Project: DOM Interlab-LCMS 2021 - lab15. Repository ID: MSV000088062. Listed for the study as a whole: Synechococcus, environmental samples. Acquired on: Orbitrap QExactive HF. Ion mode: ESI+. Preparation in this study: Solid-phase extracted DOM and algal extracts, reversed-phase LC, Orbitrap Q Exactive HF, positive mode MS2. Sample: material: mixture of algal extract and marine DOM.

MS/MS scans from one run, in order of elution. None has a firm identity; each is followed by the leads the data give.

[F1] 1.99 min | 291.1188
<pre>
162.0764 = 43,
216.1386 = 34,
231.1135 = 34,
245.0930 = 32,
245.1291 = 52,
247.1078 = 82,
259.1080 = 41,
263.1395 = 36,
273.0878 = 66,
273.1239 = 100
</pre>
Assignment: Mass differences fit C5H7NO3 to 162.0764. By mass alone: 162.0764 C6H12NO4+. Formula: undetermined. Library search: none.

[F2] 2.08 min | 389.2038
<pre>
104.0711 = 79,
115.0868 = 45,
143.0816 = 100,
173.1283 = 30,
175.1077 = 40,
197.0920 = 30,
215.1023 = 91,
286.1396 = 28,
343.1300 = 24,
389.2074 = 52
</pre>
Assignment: Ion C16H29N4O7+, likely [M+H]+ of C16H28N4O7; structure open. Confidence 0.85.

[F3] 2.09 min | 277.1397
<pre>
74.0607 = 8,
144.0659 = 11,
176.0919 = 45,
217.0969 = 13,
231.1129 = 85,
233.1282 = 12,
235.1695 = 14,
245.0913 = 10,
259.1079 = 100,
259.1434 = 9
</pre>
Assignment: By mass alone: 144.0659 C6H10NO3+, 74.0607 C3H8NO+. Formula: undetermined. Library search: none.

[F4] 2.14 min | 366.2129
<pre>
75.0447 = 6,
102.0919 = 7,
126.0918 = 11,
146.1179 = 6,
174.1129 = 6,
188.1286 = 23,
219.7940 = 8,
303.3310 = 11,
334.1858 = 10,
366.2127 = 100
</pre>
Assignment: By mass alone: 174.1129 C8H16NO3+, 126.0918 C7H12NO+, 102.0919 C5H12NO+. Formula: undetermined. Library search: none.

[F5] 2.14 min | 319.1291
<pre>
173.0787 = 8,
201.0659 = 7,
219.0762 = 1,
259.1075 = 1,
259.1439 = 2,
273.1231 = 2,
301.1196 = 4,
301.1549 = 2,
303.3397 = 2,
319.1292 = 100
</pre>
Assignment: Mass differences fit H2O to 301.1196, CH2O2 to 273.1231, C2H4O2 to 259.1075. Assigned ions: 301.1196 C16H17N2O4+, 201.0659 C11H9N2O2+. Ion formula probably C16H19N2O5+. Confidence 0.57.

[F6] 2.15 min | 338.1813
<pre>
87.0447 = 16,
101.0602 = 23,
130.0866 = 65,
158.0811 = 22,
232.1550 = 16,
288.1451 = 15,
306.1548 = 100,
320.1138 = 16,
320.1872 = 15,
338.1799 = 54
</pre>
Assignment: Mass differences fit CH4O to 306.1548. Ion formula probably C14H28NO8+. Confidence 0.57.

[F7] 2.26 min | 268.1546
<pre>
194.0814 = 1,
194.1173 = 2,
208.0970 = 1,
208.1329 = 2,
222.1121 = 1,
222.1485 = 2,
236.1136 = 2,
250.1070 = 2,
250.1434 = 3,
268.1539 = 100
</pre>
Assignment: Mass differences fit H2O to 250.1434, CH2O2 to 222.1485, C2H6O to 222.1121, C2H4O2 to 208.1329. Ion C14H22NO4+, likely [M+H]+ of C14H21NO4; structure open. Confidence 0.71.
Ranked candidates for C14H21NO4 [M+H]+: Aspersitin, CCC(C)C(=O)C1=C(N)C(C)(O)C(=O)C(C)=C1OC: 0.04; CC(C)CC(NCCc1ccc(O)c(O)c1)C(=O)O: 0.03; 3-(3,4-dihydroxyphenyl)-2-(pentylamino)propanoic acid, CCCCCNC(Cc1ccc(O)c(O)c1)C(=O)O: 0.03; other: 0.90

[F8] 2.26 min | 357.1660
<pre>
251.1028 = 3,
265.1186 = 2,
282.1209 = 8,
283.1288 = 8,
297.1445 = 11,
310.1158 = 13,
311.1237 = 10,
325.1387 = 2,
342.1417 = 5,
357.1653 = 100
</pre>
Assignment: Mass differences fit C2H6O to 311.1237, C2H4O2 to 297.1445. Ion formula probably C16H25N2O7+. Confidence 0.55.
